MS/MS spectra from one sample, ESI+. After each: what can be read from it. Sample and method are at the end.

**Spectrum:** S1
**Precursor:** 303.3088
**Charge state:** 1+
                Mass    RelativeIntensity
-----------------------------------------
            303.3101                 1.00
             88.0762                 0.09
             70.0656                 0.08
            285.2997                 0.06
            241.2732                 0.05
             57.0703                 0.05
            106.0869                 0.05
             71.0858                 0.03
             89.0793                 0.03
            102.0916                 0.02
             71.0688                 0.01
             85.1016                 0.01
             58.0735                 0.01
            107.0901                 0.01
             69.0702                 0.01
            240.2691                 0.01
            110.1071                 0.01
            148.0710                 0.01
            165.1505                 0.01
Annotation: Composition C18H40NO2+; not identified further. The selected precursor is its M+1 isotope peak. (p = 0.98). RT 9.9 min. Collision energy 35.

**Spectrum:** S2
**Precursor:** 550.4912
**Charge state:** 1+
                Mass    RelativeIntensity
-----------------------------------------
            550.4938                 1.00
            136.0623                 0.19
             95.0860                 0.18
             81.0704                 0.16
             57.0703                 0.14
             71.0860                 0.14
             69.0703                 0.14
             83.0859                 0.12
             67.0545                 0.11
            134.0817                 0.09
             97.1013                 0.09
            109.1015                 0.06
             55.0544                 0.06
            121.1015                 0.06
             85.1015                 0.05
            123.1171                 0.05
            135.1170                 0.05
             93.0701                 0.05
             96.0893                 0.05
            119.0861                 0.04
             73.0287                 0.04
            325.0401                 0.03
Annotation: Composition C35H65O4+; not identified further. The selected precursor is its M+1 isotope peak. (p = 0.98). RT 9.7 min. Collision energy 35.

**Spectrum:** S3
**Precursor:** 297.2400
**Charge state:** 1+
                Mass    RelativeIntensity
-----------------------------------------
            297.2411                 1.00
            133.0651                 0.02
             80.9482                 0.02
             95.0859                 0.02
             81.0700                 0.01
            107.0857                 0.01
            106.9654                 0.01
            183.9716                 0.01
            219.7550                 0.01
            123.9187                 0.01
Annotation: Composition C16H34NaO3+; not identified further. Another ion of the same compound would help confirm this. RT 9.7 min. Collision energy 35.

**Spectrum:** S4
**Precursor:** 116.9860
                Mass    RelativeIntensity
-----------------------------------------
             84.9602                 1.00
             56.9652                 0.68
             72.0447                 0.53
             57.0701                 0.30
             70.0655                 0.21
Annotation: Reads as inorganic or metal-containing ion. This scan alone may not settle the call. (p = 0.78). RT 9.7 min. Collision energy 35.

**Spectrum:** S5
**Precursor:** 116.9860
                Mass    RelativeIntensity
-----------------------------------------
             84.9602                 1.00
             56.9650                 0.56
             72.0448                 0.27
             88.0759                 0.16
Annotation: Reads as inorganic or metal-containing ion. (p = 0.80). RT 9.8 min. Collision energy 35.

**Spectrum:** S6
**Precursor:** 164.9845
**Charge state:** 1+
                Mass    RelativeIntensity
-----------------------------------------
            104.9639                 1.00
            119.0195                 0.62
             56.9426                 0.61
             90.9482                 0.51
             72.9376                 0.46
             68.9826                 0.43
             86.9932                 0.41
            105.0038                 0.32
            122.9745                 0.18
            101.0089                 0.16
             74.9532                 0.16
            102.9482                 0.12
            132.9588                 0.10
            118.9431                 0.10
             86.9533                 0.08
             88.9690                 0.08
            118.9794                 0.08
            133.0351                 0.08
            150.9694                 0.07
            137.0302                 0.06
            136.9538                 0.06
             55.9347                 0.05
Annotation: Reads as inorganic or metal-containing ion. (p = 0.80). RT 9.6 min. Collision energy 35.

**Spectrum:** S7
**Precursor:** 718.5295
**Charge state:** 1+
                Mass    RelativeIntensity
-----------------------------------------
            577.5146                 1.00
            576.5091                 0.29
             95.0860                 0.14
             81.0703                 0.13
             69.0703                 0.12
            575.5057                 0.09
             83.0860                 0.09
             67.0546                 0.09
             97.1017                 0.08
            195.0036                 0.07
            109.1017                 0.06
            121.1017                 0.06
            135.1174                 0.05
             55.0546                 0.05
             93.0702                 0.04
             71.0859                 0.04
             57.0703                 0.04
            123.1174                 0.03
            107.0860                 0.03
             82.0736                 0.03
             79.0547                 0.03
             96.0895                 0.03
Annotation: Mass differences fit C2H8NO4P to 577.5146. Fragments with one fitting formula: 135.1174 C10H15+, 121.1017 C9H13+, 109.1017 C8H13+, 97.1017 C7H13+, 95.0860 C7H11+, 83.0860 C6H11+, 81.0703 C6H9+, 69.0703 C5H9+, 67.0546 C5H7+. RT 9.7 min. Collision energy 35.

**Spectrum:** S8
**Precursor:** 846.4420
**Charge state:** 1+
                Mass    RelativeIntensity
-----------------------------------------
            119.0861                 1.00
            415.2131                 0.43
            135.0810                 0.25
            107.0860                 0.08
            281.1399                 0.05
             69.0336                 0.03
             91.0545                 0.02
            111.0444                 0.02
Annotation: Tentative composition C48H64NO12+. Another ion of the same compound would help confirm this. (p = 0.71). RT 9.9 min. Collision energy 35.
Peaks:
107.0860 C8H11+
119.0861 C9H11+
135.0810 C9H11O+
281.1399 C15H21O5+
415.2131 C24H31O6+

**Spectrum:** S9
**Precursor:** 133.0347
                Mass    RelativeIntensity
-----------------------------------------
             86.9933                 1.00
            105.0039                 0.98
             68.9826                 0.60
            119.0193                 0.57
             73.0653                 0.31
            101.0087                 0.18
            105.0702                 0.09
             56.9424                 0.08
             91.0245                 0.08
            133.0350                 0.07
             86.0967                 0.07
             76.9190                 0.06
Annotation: Probably not a sample metabolite as such: magnesium adduct ion, MgC3H9O4+. (p = 0.97) The spectrum may be mixed. RT 9.6 min. Collision energy 35.

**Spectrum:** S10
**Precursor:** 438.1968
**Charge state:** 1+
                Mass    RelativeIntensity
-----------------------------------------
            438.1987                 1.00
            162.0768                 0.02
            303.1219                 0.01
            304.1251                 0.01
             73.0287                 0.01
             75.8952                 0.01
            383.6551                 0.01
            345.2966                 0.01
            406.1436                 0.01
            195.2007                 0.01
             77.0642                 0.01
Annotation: Composition C24H30NaO6+; not identified further. The selected precursor is its M+1 isotope peak. RT 9.9 min. Collision energy 35.

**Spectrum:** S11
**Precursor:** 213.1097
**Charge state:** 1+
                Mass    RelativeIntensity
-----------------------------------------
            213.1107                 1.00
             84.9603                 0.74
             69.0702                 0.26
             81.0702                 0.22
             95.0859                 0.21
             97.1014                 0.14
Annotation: Ion C9H18NaO4+, likely [M+Na]+ of C9H18O4; structure open. Another ion of the same compound would help confirm this. (p = 0.84). RT 9.8 min. Collision energy 35.
Peaks:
69.0702 C5H9+ (loss of C4H9NaO4)
81.0702 C6H9+ (loss of C3H9NaO4)
95.0859 C7H11+ (loss of C2H7NaO4)
97.1014 C7H13+ (loss of C2H5NaO4)
213.1107 C9H18NaO4+ (precursor)

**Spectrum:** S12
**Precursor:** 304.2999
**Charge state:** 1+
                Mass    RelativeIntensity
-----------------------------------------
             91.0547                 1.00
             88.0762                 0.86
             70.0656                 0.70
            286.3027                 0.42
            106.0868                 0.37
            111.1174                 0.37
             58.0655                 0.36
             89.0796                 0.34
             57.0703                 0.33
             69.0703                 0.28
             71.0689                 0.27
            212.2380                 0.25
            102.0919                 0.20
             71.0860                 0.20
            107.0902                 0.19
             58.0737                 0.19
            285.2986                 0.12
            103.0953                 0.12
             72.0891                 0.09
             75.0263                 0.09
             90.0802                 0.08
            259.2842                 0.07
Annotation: Composition C21H38N+; not identified further. This scan alone may not settle the call. (p = 0.97) The spectrum may be mixed. RT 9.7 min. Collision energy 35.
Peaks:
57.0703 C4H9+
58.0655 C3H8N+
69.0703 C5H9+
70.0656 C4H8N+
71.0860 C5H11+
91.0547 C7H7+
111.1174 C8H15+ (loss of C13H23N)
212.2380 C14H30N+ (loss of C7H8)

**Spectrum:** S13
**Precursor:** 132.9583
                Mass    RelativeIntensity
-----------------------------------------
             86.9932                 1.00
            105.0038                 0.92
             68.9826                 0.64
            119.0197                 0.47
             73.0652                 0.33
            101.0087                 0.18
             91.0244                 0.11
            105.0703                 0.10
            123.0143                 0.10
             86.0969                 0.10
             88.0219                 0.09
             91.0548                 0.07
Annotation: No confident match or formula. RT 9.7 min. Collision energy 35.

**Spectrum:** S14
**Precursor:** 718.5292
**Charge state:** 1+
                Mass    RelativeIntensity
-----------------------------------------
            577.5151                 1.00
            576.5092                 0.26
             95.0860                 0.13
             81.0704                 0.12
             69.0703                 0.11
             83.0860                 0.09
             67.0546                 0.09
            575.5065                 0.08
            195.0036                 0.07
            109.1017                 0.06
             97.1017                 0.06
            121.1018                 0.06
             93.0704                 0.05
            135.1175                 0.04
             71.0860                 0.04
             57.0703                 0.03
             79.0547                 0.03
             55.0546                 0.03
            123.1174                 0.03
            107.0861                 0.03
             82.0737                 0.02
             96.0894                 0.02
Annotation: Tentative composition C39H75NO8P+. The selected precursor is its M+2 isotope peak. (p = 0.61). RT 9.9 min. Collision energy 35.

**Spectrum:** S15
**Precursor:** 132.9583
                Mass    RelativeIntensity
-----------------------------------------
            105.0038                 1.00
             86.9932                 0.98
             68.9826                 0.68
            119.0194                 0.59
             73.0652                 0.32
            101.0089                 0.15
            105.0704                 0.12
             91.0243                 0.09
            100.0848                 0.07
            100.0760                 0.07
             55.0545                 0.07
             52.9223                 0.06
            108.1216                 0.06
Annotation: No confident match or formula. RT 9.7 min. Collision energy 35.

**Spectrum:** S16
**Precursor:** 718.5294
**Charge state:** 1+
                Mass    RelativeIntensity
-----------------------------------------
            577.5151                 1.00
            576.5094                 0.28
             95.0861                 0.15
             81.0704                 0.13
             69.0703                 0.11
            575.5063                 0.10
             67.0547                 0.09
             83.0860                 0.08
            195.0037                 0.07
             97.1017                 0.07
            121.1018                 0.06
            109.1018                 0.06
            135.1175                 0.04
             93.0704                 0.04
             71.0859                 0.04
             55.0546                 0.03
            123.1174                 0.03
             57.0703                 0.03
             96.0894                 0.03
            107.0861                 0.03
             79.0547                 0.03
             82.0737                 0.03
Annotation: Fragments with one fitting formula: 121.1018 C9H13+, 109.1018 C8H13+, 97.1017 C7H13+, 95.0861 C7H11+, 83.0860 C6H11+, 81.0704 C6H9+, 69.0703 C5H9+, 67.0547 C5H7+. RT 9.8 min. Collision energy 35.

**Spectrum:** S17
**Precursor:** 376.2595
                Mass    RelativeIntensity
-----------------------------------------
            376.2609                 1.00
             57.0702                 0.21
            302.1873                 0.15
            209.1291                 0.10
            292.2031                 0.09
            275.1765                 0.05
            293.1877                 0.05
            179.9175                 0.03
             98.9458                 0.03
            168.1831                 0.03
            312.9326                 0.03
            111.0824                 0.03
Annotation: [M+H]+ of C21H33N3O3, probably CC(C)(C)C(=O)Nc1cc(NC(=O)C(C)(C)C)cc(NC(=O)C(C)(C)C)c1. Class: Benzene and substituted derivatives. (p = 0.72). RT 9.6 min. Collision energy 35.
Chance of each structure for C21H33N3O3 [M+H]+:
CC(C)(C)C(=O)Nc1cc(NC(=O)C(C)(C)C)cc(NC(=O)C(C)(C)C)c1 (72%)
something else (28%)
Peaks:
57.0702 C4H9+ (piece *C(C)(C)C)
209.1291 C11H17N2O2+ (loss of C10H17NO)
275.1765 C16H23N2O2+ (piece *c1cc(NC(=O)C(C)(C)C)cc(NC(=O)C(C)(C)C)c1)
292.2031 C16H26N3O2+ (piece *Nc1cc(NC(=O)C(C)(C)C)cc(NC(=O)C(C)(C)C)c1)
293.1877 C16H25N2O3+ (loss of C5H9N)
302.1873 C17H24N3O2+ (loss of C4H10O)
376.2609 C21H34N3O3+ (precursor)

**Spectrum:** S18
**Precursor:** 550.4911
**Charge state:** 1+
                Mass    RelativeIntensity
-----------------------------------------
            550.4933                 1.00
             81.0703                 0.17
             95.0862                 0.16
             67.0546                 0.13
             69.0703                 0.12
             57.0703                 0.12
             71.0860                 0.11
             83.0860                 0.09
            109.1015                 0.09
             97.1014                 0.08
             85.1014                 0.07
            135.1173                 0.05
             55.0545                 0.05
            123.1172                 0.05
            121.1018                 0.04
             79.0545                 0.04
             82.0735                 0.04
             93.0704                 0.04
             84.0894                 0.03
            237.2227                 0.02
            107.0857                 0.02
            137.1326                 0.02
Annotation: Tentative composition C35H65O4+. RT 9.8 min. Collision energy 35.

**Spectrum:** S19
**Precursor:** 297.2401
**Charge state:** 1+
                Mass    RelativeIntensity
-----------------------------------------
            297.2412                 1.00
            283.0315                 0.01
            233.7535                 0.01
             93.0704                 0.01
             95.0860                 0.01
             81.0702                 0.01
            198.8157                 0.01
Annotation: Composition C16H34NaO3+; not identified further. Another ion of the same compound would help confirm this. RT 9.8 min. Collision energy 35.

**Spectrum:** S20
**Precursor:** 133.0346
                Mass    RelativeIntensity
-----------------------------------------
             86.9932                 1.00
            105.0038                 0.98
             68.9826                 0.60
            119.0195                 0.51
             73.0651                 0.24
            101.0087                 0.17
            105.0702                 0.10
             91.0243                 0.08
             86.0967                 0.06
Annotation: Probably not a sample metabolite as such: magnesium adduct ion, MgC3H9O4+. (p = 0.97) The spectrum may be mixed. RT 9.7 min. Collision energy 35.

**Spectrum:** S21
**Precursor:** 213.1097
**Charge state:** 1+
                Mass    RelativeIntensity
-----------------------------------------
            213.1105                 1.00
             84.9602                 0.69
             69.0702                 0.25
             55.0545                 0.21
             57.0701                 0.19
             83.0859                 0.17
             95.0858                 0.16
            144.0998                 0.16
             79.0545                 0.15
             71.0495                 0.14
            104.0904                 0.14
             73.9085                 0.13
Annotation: Fragments with one fitting formula: 83.0859 C6H11+, 71.0495 C4H7O+, 69.0702 C5H9+, 57.0701 C4H9+, 55.0545 C4H7+. RT 9.7 min. Collision energy 35.

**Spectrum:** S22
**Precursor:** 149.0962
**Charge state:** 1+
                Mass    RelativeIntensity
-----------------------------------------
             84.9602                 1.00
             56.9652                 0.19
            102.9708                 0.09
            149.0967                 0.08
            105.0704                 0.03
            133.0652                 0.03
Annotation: Tentative composition C10H13O+. Some main peaks are unassigned, so the spectrum may be mixed. The spectrum may be mixed. RT 9.8 min. Collision energy 35.

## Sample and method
Sample origin: Vibrio cholerae
Instrument: Thermo Fusion Orbitrap
Study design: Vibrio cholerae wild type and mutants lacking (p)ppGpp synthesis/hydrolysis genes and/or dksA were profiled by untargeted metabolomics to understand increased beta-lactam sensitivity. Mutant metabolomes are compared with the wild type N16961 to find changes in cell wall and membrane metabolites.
Material: bacterial cells
Strain: N16961 background
Method: rp pos
Project: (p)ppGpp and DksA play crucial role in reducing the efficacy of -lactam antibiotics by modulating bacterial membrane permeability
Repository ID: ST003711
